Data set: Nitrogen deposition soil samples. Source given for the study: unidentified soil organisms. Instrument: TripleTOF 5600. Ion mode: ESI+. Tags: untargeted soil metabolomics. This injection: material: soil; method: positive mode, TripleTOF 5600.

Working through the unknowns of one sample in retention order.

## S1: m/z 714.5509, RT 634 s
250.2528[44] (C17H32N+)
262.2528[643] (C18H32N+)
272.2571[56] (C16H34NO2+)
280.2633[57] (C18H34NO+)
504.4864[70]
516.4775[530] (C34H62NO2+)
518.4954[100] (C34H64NO2+)
534.4878[614] (C34H64NO3+)
696.5398[999] (C40H74NO8+ (H2O lost))
714.5578[56] (C40H76NO9+ (precursor))
-> A weak lead: HexCer 34:2;O3, C40H75NO9, [M+H]+. Confidence 0.59.

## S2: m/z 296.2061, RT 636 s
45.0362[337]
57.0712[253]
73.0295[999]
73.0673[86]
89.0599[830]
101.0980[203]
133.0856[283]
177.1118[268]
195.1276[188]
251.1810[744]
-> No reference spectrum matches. No confident formula. Fragments with one fitting formula: 89.0599 C4H9O2+, 73.0295 C3H5O2+.

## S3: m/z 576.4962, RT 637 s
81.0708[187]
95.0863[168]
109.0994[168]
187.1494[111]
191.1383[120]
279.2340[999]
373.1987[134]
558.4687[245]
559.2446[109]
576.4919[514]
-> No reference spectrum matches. No confident formula. Fragments with one fitting formula: 95.0863 C7H11+, 81.0708 C6H9+.

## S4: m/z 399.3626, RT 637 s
79.0557[25]
81.0705[41] (C6H9+)
95.0866[39] (C7H11+)
97.0650[360] (C6H9O+)
109.0653[411] (C7H9O+)
123.0802[54] (C8H11O+)
213.1643[26] (C16H21+)
255.2143[28]
381.3545[138] (C28H45+ (H2O lost))
399.3623[999] (C28H47O+ (precursor))
-> [M+H]+ of C28H46O; best candidate, uncertain: campest-4-en-3-one, CC(C)C(C)CCC(C)C1CCC2C3CCC4=CC(=O)CCC4(C)C3CCC12C. Class: Steroids and steroid derivatives. Confidence 0.69.
Candidates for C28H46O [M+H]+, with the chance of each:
  campest-4-en-3-one, CC(C)C(C)CCC(C)C1CCC2C3CCC4=CC(=O)CCC4(C)C3CCC12C (0.69)
  CCC(C)CCCC(C)C1CCC2C3CCC4=CC(=O)CCC4(C)C3CCC12C (0.03)
  not listed (0.28)

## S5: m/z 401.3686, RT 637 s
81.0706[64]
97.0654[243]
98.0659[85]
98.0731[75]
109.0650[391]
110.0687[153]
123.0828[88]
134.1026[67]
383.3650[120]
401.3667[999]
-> [M+H]+ of C28H46O; best candidate, uncertain: campest-4-en-3-one, CC(C)C(C)CCC(C)C1CCC2C3CCC4=CC(=O)CCC4(C)C3CCC12C. What was isolated is the M+2 isotope of that ion. Confidence 0.51.

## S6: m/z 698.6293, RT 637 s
252.2687[51] (C17H34N+)
264.2665[55] (C18H34N+)
282.2820[140]
300.2901[109] (C18H38NO2+)
353.3446[86]
662.5666[79]
662.6024[279]
662.6346[48]
680.6182[999] (C42H82NO5+ (H2O lost))
698.6248[599] (C42H84NO6+ (precursor))
-> Best ion formula, uncertain: C42H84NO6+. A better scan would help confirm this. Confidence 0.82.

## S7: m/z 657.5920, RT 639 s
105.0689[119] (C8H9+)
286.2131[36]
358.3112[530] (C24H40NO+)
375.3298[136]
384.3313[398]
384.3586[41]
401.3555[323] (C26H45N2O+)
639.5583[458] (C42H73NO3+•)
639.5869[999] (C42H75N2O2+ (H2O lost))
657.5930[216] (C42H77N2O3+ (precursor))
-> Likely formula C42H76N2O3 ([M+H]+, ion C42H77N2O3+). Confidence 0.83.

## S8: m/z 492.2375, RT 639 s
105.0697[249] (C8H9+)
107.0487[276] (C7H7O+)
121.0654[140] (C8H9O+)
133.0631[438]
145.0645[229] (C10H9O+)
159.0772[113]
163.0742[486] (C10H11O2+)
189.0903[131] (C12H13O2+)
207.0968[120]
492.2353[999] (C29H34NO6+ (precursor))
-> Likely formula C29H30O6 ([M+NH4]+, ion C29H34NO6+). Confidence 0.95.
Candidates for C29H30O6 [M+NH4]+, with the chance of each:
  c1ccc(OCC2CO2)c(Cc2cccc(Cc3ccccc3OCC3CO3)c2OCC2CO2)c1 (0.09)
  CC(c1ccc(OCC2CO2)cc1)(c1ccc(OCC2CO2)cc1)c1ccc(OCC2CO2)cc1 (0.06)
  c1cc(OCC2CO2)ccc1Cc1ccc(Cc2ccc(OCC3CO3)cc2)c(OCC2CO2)c1 (0.04)
  not listed (0.81)

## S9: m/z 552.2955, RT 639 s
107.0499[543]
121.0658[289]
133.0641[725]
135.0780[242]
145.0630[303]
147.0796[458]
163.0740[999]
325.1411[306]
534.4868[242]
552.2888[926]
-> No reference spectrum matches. No confident formula. Fragments with one fitting formula: 121.0658 C8H9O+, 107.0499 C7H7O+.

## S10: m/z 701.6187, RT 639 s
355.2987[56] (C25H39O+)
384.3257[456] (C26H42NO+)
401.3519[390] (C26H45N2O+)
665.5947[999] (C44H77N2O2+ (2 H2O lost))
666.6020[154] (C44H78N2O2+•)
683.6063[222] (C44H79N2O3+ (H2O lost))
701.6172[368] (C44H81N2O4+ (precursor))
-> [M+H]+ of C44H80N2O4; a weak lead is CCCCCCC(O)CCCCCCCCCCC(=O)NCc1cccc(CNC(=O)CCCCCCCCCCC(O)CCCCCC)c1 or something close to it. Confidence 0.55.
Candidates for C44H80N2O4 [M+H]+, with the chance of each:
  CCCCCCC(O)CCCCCCCCCCC(=O)NCc1cccc(CNC(=O)CCCCCCCCCCC(O)CCCCCC)c1 (0.55)
  CCCCCCC(O)CCCCCCCCCCC(=O)NCc1ccc(CNC(=O)CCCCCCCCCCC(O)CCCCCC)cc1 (0.05)
  not listed (0.40)

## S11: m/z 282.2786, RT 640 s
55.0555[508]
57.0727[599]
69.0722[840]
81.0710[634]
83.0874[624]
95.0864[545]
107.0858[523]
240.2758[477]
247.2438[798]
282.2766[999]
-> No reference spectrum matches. No confident formula. Fragments with one fitting formula: 95.0864 C7H11+, 81.0710 C6H9+, 55.0555 C4H7+.

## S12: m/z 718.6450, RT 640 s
355.2999[34]
384.3267[367] (C26H42NO+)
401.3526[305] (C26H45N2O+)
665.5950[999] (C44H77N2O2+ (2 H2O + NH3 lost))
683.6065[237] (C44H79N2O3+ (H2O + NH3 lost))
701.6152[456] (C44H81N2O4+ (NH3 lost))
-> Likely formula C44H80N2O4 ([M+NH4]+, ion C44H84N3O4+). Confidence 0.72.
Candidates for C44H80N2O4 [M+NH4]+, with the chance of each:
  CCCCCCC(O)CCCCCCCCCCC(=O)NCc1cccc(CNC(=O)CCCCCCCCCCC(O)CCCCCC)c1 (0.30)
  CCCCCCC(O)CCCCCCCCCCC(=O)NCc1ccc(CNC(=O)CCCCCCCCCCC(O)CCCCCC)cc1 (0.08)
  not listed (0.62)

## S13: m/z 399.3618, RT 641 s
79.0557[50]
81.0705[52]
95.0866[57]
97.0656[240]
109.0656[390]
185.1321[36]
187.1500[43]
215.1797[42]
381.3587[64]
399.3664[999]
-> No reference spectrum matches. Candidate ion formulas, none certain: C28H47O+ (67% of fragment height). If C28H47O+: fragment formulas: 215.1797 C16H23+, 185.1321 C14H17+, 109.0656 C7H9O+, 97.0656 C6H9O+, 95.0866 C7H11+, 81.0705 C6H9+.

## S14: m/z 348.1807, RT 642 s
77.0420[70]
91.0549[109] (C7H7+)
105.0701[442] (C8H9+)
107.0498[230] (C7H7O+)
121.0648[82] (C8H9O+)
133.0648[999] (C9H9O+)
135.0795[80] (C9H11O+)
145.0643[62] (C10H9O+)
163.0763[246] (C10H11O2+)
181.0847[313] (C10H13O3+)
-> Likely formula C19H22O5 ([M+NH4]+, ion C19H26NO5+). Confidence 0.74.
Candidates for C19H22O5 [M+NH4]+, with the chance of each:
  OCC(O)COc1ccc(Cc2ccc(OCC3CO3)cc2)cc1 (0.13)
  OCC(O)COc1ccccc1Cc1ccccc1OCC1CO1 (0.06)
  OCC(O)COc1ccccc1Cc1ccc(OCC2CO2)cc1 (0.05)
  not listed (0.76)

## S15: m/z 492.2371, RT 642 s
105.0693[257] (C8H9+)
107.0489[218] (C7H7O+)
133.0648[447] (C9H9O+)
145.0653[255] (C10H9O+)
159.0796[149] (C11H11O+)
163.0743[523] (C10H11O2+)
177.0935[113]
189.0876[136]
325.1416[122] (C20H21O4+)
492.2381[999] (C29H34NO6+ (precursor))
-> Likely formula C29H30O6 ([M+NH4]+, ion C29H34NO6+). Confidence 0.95.
Candidates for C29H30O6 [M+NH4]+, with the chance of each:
  c1ccc(OCC2CO2)c(Cc2cccc(Cc3ccccc3OCC3CO3)c2OCC2CO2)c1 (0.09)
  CC(c1ccc(OCC2CO2)cc1)(c1ccc(OCC2CO2)cc1)c1ccc(OCC2CO2)cc1 (0.06)
  c1cc(OCC2CO2)ccc1Cc1ccc(Cc2ccc(OCC3CO3)cc2)c(OCC2CO2)c1 (0.04)
  not listed (0.81)

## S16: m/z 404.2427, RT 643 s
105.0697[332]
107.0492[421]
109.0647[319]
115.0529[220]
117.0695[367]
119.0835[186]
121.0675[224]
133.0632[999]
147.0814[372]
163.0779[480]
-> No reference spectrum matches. No confident formula. Fragments with one fitting formula: 117.0695 C9H9+, 105.0697 C8H9+.

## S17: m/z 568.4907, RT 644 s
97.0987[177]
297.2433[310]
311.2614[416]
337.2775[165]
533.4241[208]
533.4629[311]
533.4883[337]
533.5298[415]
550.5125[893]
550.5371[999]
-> Composition C34H66NO5+; not identified further. A better scan would help confirm this. Much of the strong signal is not assigned to this ion.

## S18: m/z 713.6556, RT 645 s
381.3726[35]
386.3390[349] (C26H44NO+)
395.3288[35]
403.3678[132] (C26H47N2O+)
412.3551[231] (C28H46NO+)
412.3815[36]
429.3866[133] (C28H49N2O+)
695.5317[71]
695.6443[999] (C46H83N2O2+ (H2O lost))
696.6598[75]
-> Best ion formula, uncertain: C46H85N2O3+. Confidence 0.61.

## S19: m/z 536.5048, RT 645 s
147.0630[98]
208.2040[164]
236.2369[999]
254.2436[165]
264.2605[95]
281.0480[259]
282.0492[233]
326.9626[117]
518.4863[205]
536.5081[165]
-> Probably Cer 34:2;O2, C34H65NO3, as [M+H]+.

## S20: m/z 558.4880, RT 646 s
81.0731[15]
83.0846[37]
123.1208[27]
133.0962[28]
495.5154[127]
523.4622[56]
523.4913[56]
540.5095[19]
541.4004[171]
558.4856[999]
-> Composition C34H65NNaO3+; not identified further. This ion alone may not settle the call.

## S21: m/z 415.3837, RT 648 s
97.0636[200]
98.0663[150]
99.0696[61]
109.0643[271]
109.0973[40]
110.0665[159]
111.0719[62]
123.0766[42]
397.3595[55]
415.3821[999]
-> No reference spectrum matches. No confident formula.

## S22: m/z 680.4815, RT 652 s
383.1409[124] (C22H24O4P+)
439.2034[306] (C26H32O4P+)
495.2647[689] (C30H40O4P+)
496.2671[195]
551.3265[815] (C34H48O4P+)
552.3333[89]
607.3886[999] (C38H56O4P+ (C4H11N lost))
608.3960[96]
663.4509[856] (C42H64O4P+ (NH3 lost))
664.4638[138] (C42H65O4P+•)
-> Likely Tris(2,4-di-tert-butylphenyl)phosphate, CC(C)(C)c1ccc(OP(=O)(Oc2ccc(C(C)(C)C)cc2C(C)(C)C)Oc2ccc(C(C)(C)C)cc2C(C)(C)C)c(C(C)(C)C)c1 (C42H63O4P, [M+NH4]+). Confidence 0.71.
Candidates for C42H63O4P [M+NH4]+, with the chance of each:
  Tris(2,4-di-tert-butylphenyl)phosphate, CC(C)(C)c1ccc(OP(=O)(Oc2ccc(C(C)(C)C)cc2C(C)(C)C)Oc2ccc(C(C)(C)C)cc2C(C)(C)C)c(C(C)(C)C)c1 (0.71)
  tris(3,5-ditert-butylphenyl) phosphate, CC(C)(C)c1cc(OP(=O)(Oc2cc(C(C)(C)C)cc(C(C)(C)C)c2)Oc2cc(C(C)(C)C)cc(C(C)(C)C)c2)cc(C(C)(C)C)c1 (0.04)
  not listed (0.25)

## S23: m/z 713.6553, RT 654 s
384.3249[253] (C26H42NO+)
401.3508[181] (C26H45N2O+)
414.3707[486] (C28H48NO+)
431.3964[163] (C28H51N2O+)
687.4399[60]
695.6459[999] (C46H83N2O2+ (H2O lost))
713.6505[202] (C46H85N2O3+ (precursor))
-> Best ion formula, uncertain: C46H85N2O3+. Confidence 0.65.

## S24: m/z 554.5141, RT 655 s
250.2522[121] (C17H32N+)
264.2681[612] (C18H34N+)
266.2793[300]
272.2564[161] (C16H34NO2+)
278.2824[999] (C19H36N+)
282.2787[180] (C18H36NO+)
296.2941[141] (C19H38NO+)
506.4940[184] (C33H64NO2+ (CH4O2 lost))
518.4897[290] (C34H64NO2+ (2 H2O lost))
536.4946[732]
-> A weak lead: Cer 34:1;O3, C34H67NO4, [M+H]+. Confidence 0.59.

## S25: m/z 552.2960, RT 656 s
107.0510[421]
133.0649[536] (C9H9O+)
145.0646[322] (C10H9O+)
147.0808[493] (C10H11O+)
163.0774[876]
267.1617[191] (C18H21NO+•)
295.1323[380] (C19H19O3+)
440.2235[503] (C29H30NO3+)
534.4851[311]
552.2996[999] (C32H42NO7+ (precursor))
-> Best ion formula, uncertain: C32H42NO7+. Confidence 0.80.

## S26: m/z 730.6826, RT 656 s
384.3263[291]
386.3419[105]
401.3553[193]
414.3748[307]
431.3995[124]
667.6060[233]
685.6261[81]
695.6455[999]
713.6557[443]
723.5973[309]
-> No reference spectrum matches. No confident formula. Losses from the precursor: NH3 to 713.6557, H2O + NH3 to 695.6455.

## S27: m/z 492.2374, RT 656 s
105.0705[155] (C8H9+)
107.0496[240] (C7H7O+)
121.0653[129] (C8H9O+)
133.0652[412] (C9H9O+)
145.0651[291] (C10H9O+)
163.0765[564] (C10H11O2+)
189.0927[164]
325.1494[118]
457.2029[120] (C29H29O5+ (H2O + NH3 lost))
492.2374[999] (C29H34NO6+ (precursor))
-> Likely formula C29H30O6 ([M+NH4]+, ion C29H34NO6+). Confidence 0.94.
Candidates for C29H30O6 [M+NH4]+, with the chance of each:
  c1ccc(OCC2CO2)c(Cc2cccc(Cc3ccccc3OCC3CO3)c2OCC2CO2)c1 (0.09)
  CC(c1ccc(OCC2CO2)cc1)(c1ccc(OCC2CO2)cc1)c1ccc(OCC2CO2)cc1 (0.06)
  c1cc(OCC2CO2)ccc1Cc1ccc(Cc2ccc(OCC3CO3)cc2)c(OCC2CO2)c1 (0.04)
  not listed (0.81)

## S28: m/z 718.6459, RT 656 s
355.3003[43] (C25H39O+)
384.3274[370] (C26H42NO+)
401.3529[356] (C26H45N2O+)
665.5991[999] (C44H77N2O2+ (2 H2O + NH3 lost))
666.6003[75]
683.6084[218] (C44H79N2O3+ (H2O + NH3 lost))
701.6187[424] (C44H81N2O4+ (NH3 lost))
-> Likely formula C44H80N2O4 ([M+NH4]+, ion C44H84N3O4+). Confidence 0.72.
Candidates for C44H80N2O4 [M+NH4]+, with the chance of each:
  CCCCCCC(O)CCCCCCCCCCC(=O)NCc1cccc(CNC(=O)CCCCCCCCCCC(O)CCCCCC)c1 (0.30)
  CCCCCCC(O)CCCCCCCCCCC(=O)NCc1ccc(CNC(=O)CCCCCCCCCCC(O)CCCCCC)cc1 (0.08)
  not listed (0.62)

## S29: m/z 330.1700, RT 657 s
77.0381[243] (C6H5+)
91.0538[364] (C7H7+)
105.0688[999] (C8H9+)
107.0482[699] (C7H7O+)
115.0530[305] (C9H7+)
121.0635[329]
133.0647[988] (C9H9O+)
147.0804[251] (C10H11O+)
163.0741[644]
330.1651[238]
-> [M+NH4]+ of C19H20O4; a weak lead is c1cc(OCC2CO2)ccc1Cc1ccc(OCC2CO2)cc1 or something close to it. Confidence 0.56.
Candidates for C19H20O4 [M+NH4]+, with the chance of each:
  c1cc(OCC2CO2)ccc1Cc1ccc(OCC2CO2)cc1 (0.30)
  c1ccc(OCC2CO2)c(Cc2ccccc2OCC2CO2)c1 (0.12)
  c1ccc(OCC2CO2)c(Cc2ccc(OCC3CO3)cc2)c1 (0.07)
  not listed (0.51)

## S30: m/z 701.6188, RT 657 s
355.2989[80] (C25H39O+)
367.2986[30]
384.3256[530] (C26H42NO+)
401.3518[446] (C26H45N2O+)
665.5955[999] (C44H77N2O2+ (2 H2O lost))
666.6003[71]
683.6074[240] (C44H79N2O3+ (H2O lost))
701.6172[337] (C44H81N2O4+ (precursor))
-> [M+H]+ of C44H80N2O4; a weak lead is CCCCCCC(O)CCCCCCCCCCC(=O)NCc1cccc(CNC(=O)CCCCCCCCCCC(O)CCCCCC)c1 or something close to it. Class: Fatty Acyls. Confidence 0.55.
Candidates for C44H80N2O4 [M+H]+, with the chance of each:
  CCCCCCC(O)CCCCCCCCCCC(=O)NCc1cccc(CNC(=O)CCCCCCCCCCC(O)CCCCCC)c1 (0.55)
  CCCCCCC(O)CCCCCCCCCCC(=O)NCc1ccc(CNC(=O)CCCCCCCCCCC(O)CCCCCC)cc1 (0.05)
  not listed (0.40)

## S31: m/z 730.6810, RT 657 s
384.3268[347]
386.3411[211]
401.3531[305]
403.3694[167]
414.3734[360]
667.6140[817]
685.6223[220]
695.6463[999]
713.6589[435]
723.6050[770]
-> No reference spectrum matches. No confident formula. Losses from the precursor: H2O + NH3 to 695.6463, C2H7N to 685.6223.

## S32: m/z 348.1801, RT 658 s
91.0542[137] (C7H7+)
93.0687[50] (C7H9+)
105.0686[454] (C8H9+)
107.0486[431] (C7H7O+)
121.0630[184]
133.0641[999] (C9H9O+)
145.0604[120]
147.0759[58]
163.0721[173]
181.0814[225]
-> Likely formula C19H22O5 ([M+NH4]+, ion C19H26NO5+). Confidence 0.74.
Candidates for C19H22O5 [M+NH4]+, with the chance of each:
  OCC(O)COc1ccc(Cc2ccc(OCC3CO3)cc2)cc1 (0.13)
  OCC(O)COc1ccccc1Cc1ccccc1OCC1CO1 (0.06)
  OCC(O)COc1ccccc1Cc1ccc(OCC2CO2)cc1 (0.05)
  not listed (0.76)

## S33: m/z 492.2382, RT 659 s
105.0698[201] (C8H9+)
107.0494[238] (C7H7O+)
121.0639[135] (C8H9O+)
133.0644[398] (C9H9O+)
145.0661[256]
159.0839[173]
163.0748[543] (C10H11O2+)
189.0941[139]
325.1452[212] (C20H21O4+)
492.2370[999] (C29H34NO6+ (precursor))
-> Likely formula C29H30O6 ([M+NH4]+, ion C29H34NO6+). Confidence 0.95.
Candidates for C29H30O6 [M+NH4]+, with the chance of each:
  c1ccc(OCC2CO2)c(Cc2cccc(Cc3ccccc3OCC3CO3)c2OCC2CO2)c1 (0.09)
  CC(c1ccc(OCC2CO2)cc1)(c1ccc(OCC2CO2)cc1)c1ccc(OCC2CO2)cc1 (0.06)
  c1cc(OCC2CO2)ccc1Cc1ccc(Cc2ccc(OCC3CO3)cc2)c(OCC2CO2)c1 (0.04)
  not listed (0.81)

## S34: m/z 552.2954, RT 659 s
105.0680[304]
107.0491[344] (C7H7O+)
133.0642[578] (C9H9O+)
145.0643[337] (C10H9O+)
147.0795[290] (C10H11O+)
163.0736[999]
280.2597[260]
295.1354[260] (C22H17N+•)
325.1472[257]
552.2969[574] (C32H42NO7+ (precursor))
-> Best ion formula, uncertain: C32H42NO7+. Confidence 0.80.
